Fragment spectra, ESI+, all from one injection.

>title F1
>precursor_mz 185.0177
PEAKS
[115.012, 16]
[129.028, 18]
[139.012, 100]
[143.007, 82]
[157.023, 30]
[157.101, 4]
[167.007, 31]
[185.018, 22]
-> Tentative composition C9H8ClO2+. What was isolated is the M+2 isotope of that ion. RT = 688 s

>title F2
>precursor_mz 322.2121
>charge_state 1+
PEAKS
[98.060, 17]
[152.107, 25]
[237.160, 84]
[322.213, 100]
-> C17H28N3O3+; most likely C17H27N3O3 as [M+H]+. No structure assigned. RT = 681 s.
Assigned peaks: m/z 98.060 C5H8NO+; m/z 152.107 C9H14NO+; m/z 237.160 C13H21N2O2+ loss of C4H7NO; m/z 322.213 C17H28N3O3+ (precursor)

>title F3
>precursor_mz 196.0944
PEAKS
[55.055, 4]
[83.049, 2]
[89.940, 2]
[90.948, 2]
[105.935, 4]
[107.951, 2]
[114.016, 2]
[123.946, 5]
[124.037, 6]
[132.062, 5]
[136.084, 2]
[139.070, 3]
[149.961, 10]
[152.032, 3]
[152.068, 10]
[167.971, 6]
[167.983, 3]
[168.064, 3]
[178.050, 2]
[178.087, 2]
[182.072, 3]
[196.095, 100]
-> Composition C8H15NNaO3+; not identified further. This ion alone may not settle the call. RT = 671 s

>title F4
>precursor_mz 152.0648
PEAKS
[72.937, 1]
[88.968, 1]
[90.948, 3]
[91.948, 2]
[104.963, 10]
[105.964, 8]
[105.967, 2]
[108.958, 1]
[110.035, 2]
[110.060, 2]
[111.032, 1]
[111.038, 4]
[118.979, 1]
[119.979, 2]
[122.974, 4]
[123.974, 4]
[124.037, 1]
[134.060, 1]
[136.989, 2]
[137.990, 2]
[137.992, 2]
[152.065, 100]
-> No confident match or formula. RT = 651 s

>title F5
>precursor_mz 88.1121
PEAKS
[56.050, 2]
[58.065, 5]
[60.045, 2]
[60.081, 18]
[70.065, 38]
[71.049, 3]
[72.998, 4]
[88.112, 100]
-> C5H14N+; most likely C5H13N as [M+H]+. No structure assigned. RT = 652 s

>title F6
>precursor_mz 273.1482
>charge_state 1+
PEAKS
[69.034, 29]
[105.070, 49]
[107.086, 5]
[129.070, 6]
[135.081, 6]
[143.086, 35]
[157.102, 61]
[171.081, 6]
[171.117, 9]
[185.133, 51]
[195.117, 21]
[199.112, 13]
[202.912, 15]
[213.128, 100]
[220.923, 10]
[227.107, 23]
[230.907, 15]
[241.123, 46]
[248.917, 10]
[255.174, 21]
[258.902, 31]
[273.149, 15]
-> Tentative composition C17H21O3+. RT = 561 s.
Assigned peaks: m/z 69.034 C4H5O+; m/z 105.070 C8H9+; m/z 107.086 C8H11+; m/z 129.070 C10H9+; m/z 135.081 C9H11O+; m/z 143.086 C11H11+; m/z 157.102 C12H13+; m/z 171.081 C12H11O+; m/z 171.117 C13H15+; m/z 185.133 C14H17+ loss of C3H4O3; m/z 195.117 C15H15+ loss of C2H6O3; m/z 199.112 C14H15O+ loss of C3H6O2; m/z 213.128 C15H17O+ loss of C2H4O2; m/z 227.107 C15H15O2+ loss of C2H6O; m/z 241.123 C16H17O2+ loss of CH4O; m/z 273.149 C17H21O3+ (precursor)

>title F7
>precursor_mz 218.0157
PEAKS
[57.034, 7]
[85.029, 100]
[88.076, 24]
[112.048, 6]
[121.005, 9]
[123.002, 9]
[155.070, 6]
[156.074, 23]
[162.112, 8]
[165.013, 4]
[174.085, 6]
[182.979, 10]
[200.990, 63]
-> Neutral losses: NH3 to 200.990. RT = 722 s

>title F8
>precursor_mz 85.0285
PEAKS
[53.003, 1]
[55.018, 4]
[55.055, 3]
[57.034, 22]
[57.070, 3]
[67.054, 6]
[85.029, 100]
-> C4H5O2+; most likely C4H4O2 as [M+H]+. No structure assigned. RT = 726 s.
Assigned peaks: m/z 53.003 C3HO+ loss of CH4O; m/z 55.018 C3H3O+ loss of CH2O; m/z 57.034 C3H5O+ loss of CO; m/z 85.029 C4H5O2+ (precursor)

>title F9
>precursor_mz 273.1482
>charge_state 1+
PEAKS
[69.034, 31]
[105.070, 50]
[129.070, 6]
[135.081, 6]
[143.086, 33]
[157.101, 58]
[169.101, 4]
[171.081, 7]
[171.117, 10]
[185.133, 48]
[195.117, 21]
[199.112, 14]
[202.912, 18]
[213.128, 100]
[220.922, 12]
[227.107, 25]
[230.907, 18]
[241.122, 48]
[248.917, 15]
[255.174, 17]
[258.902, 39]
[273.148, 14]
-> Tentative composition C17H21O3+. RT = 529 s.
Assigned peaks: m/z 69.034 C4H5O+; m/z 105.070 C8H9+; m/z 129.070 C10H9+; m/z 135.081 C9H11O+; m/z 143.086 C11H11+; m/z 157.101 C12H13+; m/z 169.101 C13H13+; m/z 171.081 C12H11O+; m/z 171.117 C13H15+; m/z 185.133 C14H17+ loss of C3H4O3; m/z 195.117 C15H15+ loss of C2H6O3; m/z 199.112 C14H15O+ loss of C3H6O2; m/z 213.128 C15H17O+ loss of C2H4O2; m/z 227.107 C15H15O2+ loss of C2H6O; m/z 241.122 C16H17O2+ loss of CH4O; m/z 273.148 C17H21O3+ (precursor)

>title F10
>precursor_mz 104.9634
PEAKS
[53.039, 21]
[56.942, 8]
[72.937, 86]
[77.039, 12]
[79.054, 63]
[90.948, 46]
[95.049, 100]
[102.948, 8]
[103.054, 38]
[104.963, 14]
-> Likely iron adduct ion: FeCH5O2+. RT = 587 s

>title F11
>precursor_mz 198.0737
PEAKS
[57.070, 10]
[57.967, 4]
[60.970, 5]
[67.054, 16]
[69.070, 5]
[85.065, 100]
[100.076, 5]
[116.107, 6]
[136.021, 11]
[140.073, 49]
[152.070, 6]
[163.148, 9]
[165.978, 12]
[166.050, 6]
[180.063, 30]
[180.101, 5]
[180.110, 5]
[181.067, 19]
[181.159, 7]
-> Tentative composition C9H12NO4+. RT = 700 s

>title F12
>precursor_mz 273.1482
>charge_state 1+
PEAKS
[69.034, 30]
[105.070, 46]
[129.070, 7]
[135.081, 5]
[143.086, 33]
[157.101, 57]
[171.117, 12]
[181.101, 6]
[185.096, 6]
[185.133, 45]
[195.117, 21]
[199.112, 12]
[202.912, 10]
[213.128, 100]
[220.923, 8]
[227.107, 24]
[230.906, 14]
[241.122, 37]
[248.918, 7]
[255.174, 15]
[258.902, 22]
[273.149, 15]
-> Tentative composition C17H21O3+. RT = 605 s.
Assigned peaks: m/z 69.034 C4H5O+; m/z 105.070 C8H9+; m/z 129.070 C10H9+; m/z 135.081 C9H11O+; m/z 143.086 C11H11+; m/z 157.101 C12H13+; m/z 171.117 C13H15+; m/z 181.101 C14H13+ loss of C3H8O3; m/z 185.096 C13H13O+ loss of C4H8O2; m/z 185.133 C14H17+ loss of C3H4O3; m/z 195.117 C15H15+ loss of C2H6O3; m/z 199.112 C14H15O+ loss of C3H6O2; m/z 213.128 C15H17O+ loss of C2H4O2; m/z 227.107 C15H15O2+ loss of C2H6O; m/z 241.122 C16H17O2+ loss of CH4O; m/z 273.149 C17H21O3+ (precursor)

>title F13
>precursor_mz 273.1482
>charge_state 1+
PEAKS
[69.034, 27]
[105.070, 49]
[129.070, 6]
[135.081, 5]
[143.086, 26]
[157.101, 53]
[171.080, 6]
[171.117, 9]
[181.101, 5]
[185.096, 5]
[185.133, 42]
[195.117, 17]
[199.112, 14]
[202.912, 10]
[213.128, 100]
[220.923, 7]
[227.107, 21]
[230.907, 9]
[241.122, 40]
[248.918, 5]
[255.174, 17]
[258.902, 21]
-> Tentative composition C17H21O3+. RT = 650 s.
Assigned peaks: m/z 69.034 C4H5O+; m/z 105.070 C8H9+; m/z 129.070 C10H9+; m/z 135.081 C9H11O+; m/z 143.086 C11H11+; m/z 157.101 C12H13+; m/z 171.080 C12H11O+; m/z 171.117 C13H15+; m/z 181.101 C14H13+ loss of C3H8O3; m/z 185.096 C13H13O+ loss of C4H8O2; m/z 185.133 C14H17+ loss of C3H4O3; m/z 195.117 C15H15+ loss of C2H6O3; m/z 199.112 C14H15O+ loss of C3H6O2; m/z 213.128 C15H17O+ loss of C2H4O2; m/z 227.107 C15H15O2+ loss of C2H6O; m/z 241.122 C16H17O2+ loss of CH4O

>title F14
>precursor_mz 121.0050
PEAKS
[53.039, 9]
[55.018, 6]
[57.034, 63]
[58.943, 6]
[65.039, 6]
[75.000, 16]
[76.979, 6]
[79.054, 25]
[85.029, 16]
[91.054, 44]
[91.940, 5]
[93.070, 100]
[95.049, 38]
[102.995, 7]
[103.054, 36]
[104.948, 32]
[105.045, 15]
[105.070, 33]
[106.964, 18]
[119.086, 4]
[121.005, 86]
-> Tentative composition C5H6KO+. This ion alone may not settle the call. RT = 722 s

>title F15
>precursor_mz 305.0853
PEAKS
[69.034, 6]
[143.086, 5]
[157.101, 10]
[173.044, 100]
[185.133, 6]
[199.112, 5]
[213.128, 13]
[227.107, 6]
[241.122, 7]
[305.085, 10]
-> C11H14N4NaO5+; most likely C11H14N4O5 as [M+Na]+. No structure assigned. This ion alone may not settle the call. RT = 650 s.
Assigned peaks: m/z 69.034 C4H5O+; m/z 173.044 C6H6N4NaO+; m/z 305.085 C11H14N4NaO5+ (precursor)

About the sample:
Acquired on: Q Exactive HF
Preparation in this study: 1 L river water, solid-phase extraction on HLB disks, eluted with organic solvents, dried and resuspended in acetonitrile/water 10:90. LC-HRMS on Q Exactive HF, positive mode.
Setting: river, Luxembourg monitoring
Method: LC-HRMS Q Exactive HF, positive mode
Material: river surface water
Extract: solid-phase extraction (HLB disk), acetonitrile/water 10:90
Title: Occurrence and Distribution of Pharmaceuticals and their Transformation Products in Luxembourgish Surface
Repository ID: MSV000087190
